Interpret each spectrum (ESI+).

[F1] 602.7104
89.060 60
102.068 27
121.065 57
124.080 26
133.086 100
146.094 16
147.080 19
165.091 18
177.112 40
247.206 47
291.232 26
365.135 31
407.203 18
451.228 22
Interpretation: Low-mass fragments fit 89.060 C4H9O2+. Eluted at 414 s.

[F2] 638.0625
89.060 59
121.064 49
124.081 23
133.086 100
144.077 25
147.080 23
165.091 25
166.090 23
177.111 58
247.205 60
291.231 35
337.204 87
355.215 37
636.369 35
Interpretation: Low-mass fragments fit 89.060 C4H9O2+. Eluted at 415 s.

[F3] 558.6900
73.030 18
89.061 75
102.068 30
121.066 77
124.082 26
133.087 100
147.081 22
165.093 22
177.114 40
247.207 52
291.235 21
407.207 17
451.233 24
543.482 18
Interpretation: Low-mass fragments fit 89.061 C4H9O2+, 73.030 C3H5O2+. Eluted at 415 s.

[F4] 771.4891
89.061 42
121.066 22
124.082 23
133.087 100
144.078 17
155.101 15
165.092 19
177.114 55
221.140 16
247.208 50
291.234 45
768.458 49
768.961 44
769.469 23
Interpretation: Low-mass fragments fit 89.061 C4H9O2+. Eluted at 415 s.

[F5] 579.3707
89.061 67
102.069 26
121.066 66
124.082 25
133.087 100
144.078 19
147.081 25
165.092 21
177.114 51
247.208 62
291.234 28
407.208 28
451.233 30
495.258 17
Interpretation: Low-mass fragments fit 89.061 C4H9O2+. Eluted at 416 s.

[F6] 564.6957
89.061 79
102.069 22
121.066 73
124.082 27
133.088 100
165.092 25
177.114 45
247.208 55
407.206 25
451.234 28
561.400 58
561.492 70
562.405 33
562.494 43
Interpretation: Low-mass fragments fit 89.061 C4H9O2+. Eluted at 416 s.

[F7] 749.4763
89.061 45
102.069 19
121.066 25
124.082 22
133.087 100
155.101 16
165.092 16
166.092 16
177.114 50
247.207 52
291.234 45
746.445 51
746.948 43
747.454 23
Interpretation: Low-mass fragments fit 89.061 C4H9O2+. Eluted at 416 s.

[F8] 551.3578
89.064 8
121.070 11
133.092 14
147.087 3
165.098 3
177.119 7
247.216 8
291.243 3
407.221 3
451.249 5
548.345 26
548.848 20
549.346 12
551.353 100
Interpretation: Ion formula probably C29H52NaO8+. Another ion of the same compound would help confirm this. Eluted at 424 s.

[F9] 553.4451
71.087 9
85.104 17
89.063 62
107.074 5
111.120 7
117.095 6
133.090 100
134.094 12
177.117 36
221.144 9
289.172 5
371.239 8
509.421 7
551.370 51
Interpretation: The ion is C28H61N2O8+. Another ion of the same compound would help confirm this. Eluted at 440 s.

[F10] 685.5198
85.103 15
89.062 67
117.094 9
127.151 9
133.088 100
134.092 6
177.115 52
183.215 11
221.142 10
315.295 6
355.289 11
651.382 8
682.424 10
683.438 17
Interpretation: Low-mass fragments fit 89.062 C4H9O2+, 85.103 C6H13+. Eluted at 442 s.

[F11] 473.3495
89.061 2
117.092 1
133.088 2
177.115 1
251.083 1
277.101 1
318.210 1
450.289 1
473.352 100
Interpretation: Likely formula C24H50O7 ([M+Na]+, ion C24H50NaO7+). A better scan would help confirm this. Estimated probability 0.75. Eluted at 443 s.
Peak assignments: 117.092 = C6H13O2+
Candidates for C24H50O7 [M+Na]+, with the chance of each: Hexaethylene glycol monododecyl ether, CCCCCCCCCCCCOCCOCCOCCOCCOCCOCCO 0.33; not listed 0.67

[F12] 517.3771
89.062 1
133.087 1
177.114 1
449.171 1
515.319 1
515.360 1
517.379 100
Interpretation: The ion is C26H54NaO8+. Another ion of the same compound would help confirm this. Eluted at 443 s.

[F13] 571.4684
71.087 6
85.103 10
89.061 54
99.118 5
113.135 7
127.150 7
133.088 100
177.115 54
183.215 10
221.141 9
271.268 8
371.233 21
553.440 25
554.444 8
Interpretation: Low-mass fragments fit 127.150 C9H19+, 113.135 C8H17+, 99.118 C7H15+, 89.061 C4H9O2+, 85.103 C6H13+, 71.087 C5H11+. Eluted at 444 s.

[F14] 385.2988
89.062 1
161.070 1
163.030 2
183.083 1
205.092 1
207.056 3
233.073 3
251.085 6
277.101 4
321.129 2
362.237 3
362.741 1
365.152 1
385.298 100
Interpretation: Low-mass fragments fit 89.062 C4H9O2+. Eluted at 445 s.

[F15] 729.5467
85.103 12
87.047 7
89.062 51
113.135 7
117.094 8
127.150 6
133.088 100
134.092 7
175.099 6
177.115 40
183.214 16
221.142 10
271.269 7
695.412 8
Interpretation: Low-mass fragments fit 89.062 C4H9O2+, 85.103 C6H13+. Eluted at 446 s.

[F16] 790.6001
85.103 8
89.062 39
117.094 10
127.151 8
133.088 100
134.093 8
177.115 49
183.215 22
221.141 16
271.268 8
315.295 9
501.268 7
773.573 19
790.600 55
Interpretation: Mass differences fit NH3 to 773.573. Eluted at 447 s.

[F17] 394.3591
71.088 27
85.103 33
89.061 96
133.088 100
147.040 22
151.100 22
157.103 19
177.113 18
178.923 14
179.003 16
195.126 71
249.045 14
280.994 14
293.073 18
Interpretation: Low-mass fragments fit 89.061 C4H9O2+. Eluted at 447 s.

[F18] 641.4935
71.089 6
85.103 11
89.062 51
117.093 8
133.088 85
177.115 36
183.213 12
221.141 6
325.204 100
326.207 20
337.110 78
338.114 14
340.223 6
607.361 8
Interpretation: Low-mass fragments fit 117.093 C6H13O2+, 85.103 C6H13+. Eluted at 448 s.

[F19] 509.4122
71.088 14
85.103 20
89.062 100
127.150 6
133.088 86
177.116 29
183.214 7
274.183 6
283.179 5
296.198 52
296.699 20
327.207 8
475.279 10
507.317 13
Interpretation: Low-mass fragments fit 127.150 C9H19+, 89.062 C4H9O2+, 85.103 C6H13+, 71.088 C5H11+. Eluted at 452 s.

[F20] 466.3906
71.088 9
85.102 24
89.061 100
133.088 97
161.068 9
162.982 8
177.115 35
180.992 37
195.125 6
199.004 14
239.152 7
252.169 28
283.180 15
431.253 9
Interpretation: Low-mass fragments fit 89.061 C4H9O2+, 85.102 C6H13+, 71.088 C5H11+. Eluted at 453 s.

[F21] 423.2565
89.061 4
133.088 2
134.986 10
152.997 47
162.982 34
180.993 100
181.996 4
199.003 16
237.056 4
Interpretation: Ion formula probably C20H40O7P+. A better scan would help confirm this. Much of the strong signal is not assigned to this ion. Eluted at 454 s.

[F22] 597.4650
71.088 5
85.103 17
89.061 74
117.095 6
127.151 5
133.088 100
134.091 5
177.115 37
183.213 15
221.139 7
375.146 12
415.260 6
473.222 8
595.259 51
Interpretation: Ion formula probably C31H65O10+. This spectrum alone may not be enough to confirm it. Estimated probability 0.60. Eluted at 456 s.
Peak assignments: 221.139 = C10H21O5+; 177.115 = C8H17O4+; 133.088 = C6H13O3+; 89.061 = C4H9O2+
Candidates for C31H64O10 [M+H]+, with the chance of each: CCCCOC(C)COC(C)COC(C)COC(C)COC(C)COC(C)COC(C)COC(C)COC(C)CO 0.09; CCCCOCC(C)OCC(C)OCC(C)OCC(C)OCC(C)OCC(C)OCC(C)OCC(C)OCC(C)O 0.08; not listed 0.83

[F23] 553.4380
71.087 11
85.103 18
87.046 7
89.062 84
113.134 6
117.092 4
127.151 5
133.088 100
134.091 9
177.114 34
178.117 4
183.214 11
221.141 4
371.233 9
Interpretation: Ion formula probably C29H61O9+. A better scan would help confirm this. Estimated probability 0.66. Eluted at 457 s.
Peak assignments: 221.141 = C10H21O5+; 177.114 = C8H17O4+; 133.088 = C6H13O3+; 117.092 = C6H13O2+; 113.134 = C8H17+; 89.062 = C4H9O2+; 87.046 = C4H7O2+; 85.103 = C6H13+; 71.087 = C5H11+
Candidates for C29H60O9 [M+H]+, with the chance of each: CCCCCCCCCCCCCOCCOCCOCCOCCOCCOCCOCCOCCO 0.23; CC(C)CCCCCCCCCCOCCOCCOCCOCCOCCOCCOCCOCCO 0.03; not listed 0.74

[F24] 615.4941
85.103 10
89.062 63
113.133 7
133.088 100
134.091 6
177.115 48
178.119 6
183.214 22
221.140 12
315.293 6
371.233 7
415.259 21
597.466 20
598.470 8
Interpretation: Low-mass fragments fit 113.133 C8H17+, 89.062 C4H9O2+, 85.103 C6H13+. Tentative formulas, best first: C34H67N2O7+, score 0.30. Eluted at 458 s.

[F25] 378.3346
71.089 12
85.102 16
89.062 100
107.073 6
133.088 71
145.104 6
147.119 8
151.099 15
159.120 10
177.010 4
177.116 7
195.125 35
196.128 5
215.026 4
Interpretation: Ion formula probably C22H45NNaO2+. Another ion of the same compound would help confirm this. Eluted at 461 s.

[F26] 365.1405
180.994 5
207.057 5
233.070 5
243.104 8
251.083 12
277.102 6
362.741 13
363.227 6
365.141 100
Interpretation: Ion formula probably C20H22NaO5+. A better scan would help confirm this. Eluted at 462 s.

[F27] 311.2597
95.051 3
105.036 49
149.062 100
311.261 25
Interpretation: Ion formula probably C19H35O3+. Another ion of the same compound would help confirm this. Much of the strong signal is not assigned to this ion. Eluted at 462 s.

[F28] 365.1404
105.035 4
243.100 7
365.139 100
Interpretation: Likely formula C20H22O5 ([M+Na]+, ion C20H22NaO5+). A better scan would help confirm this. Estimated probability 0.83. Eluted at 464 s.
Peak assignments: 365.139 = C20H22NaO5+ precursor; 105.035 = C7H5O+
Candidates for C20H22O5 [M+Na]+, with the chance of each: Di(propylene glycol) dibenzoate, CC(COCC(C)OC(=O)c1ccccc1)OC(=O)c1ccccc1 0.23; 2-(2-benzoyloxypropoxy)propyl benzoate, CC(COC(=O)c1ccccc1)OCC(C)OC(=O)c1ccccc1 0.16; 3-(3-benzoyloxypropoxy)propyl benzoate, O=C(OCCCOCCCOC(=O)c1ccccc1)c1ccccc1 0.12; 2-(1-benzoyloxypropan-2-yloxy)propyl benzoate, CC(COC(=O)c1ccccc1)OC(C)COC(=O)c1ccccc1 0.05; not listed 0.44

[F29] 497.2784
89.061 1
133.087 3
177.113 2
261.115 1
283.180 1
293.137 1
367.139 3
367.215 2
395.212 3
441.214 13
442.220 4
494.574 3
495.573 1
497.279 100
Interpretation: Ion formula probably C24H42NaO9+. A better scan would help confirm this. Estimated probability 0.70. Eluted at 464 s.
Peak assignments: 441.214 = C20H34NaO9+ (C4H8 lost); 367.215 = C20H31O6+; 367.139 = C16H24NaO8+; 293.137 = C14H22NaO5+; 261.115 = C15H17O4+; 177.113 = C8H17O4+; 133.087 = C6H13O3+; 89.061 = C4H9O2+

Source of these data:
Species: Homo sapiens
Mass spectrometer: maXis
Preparation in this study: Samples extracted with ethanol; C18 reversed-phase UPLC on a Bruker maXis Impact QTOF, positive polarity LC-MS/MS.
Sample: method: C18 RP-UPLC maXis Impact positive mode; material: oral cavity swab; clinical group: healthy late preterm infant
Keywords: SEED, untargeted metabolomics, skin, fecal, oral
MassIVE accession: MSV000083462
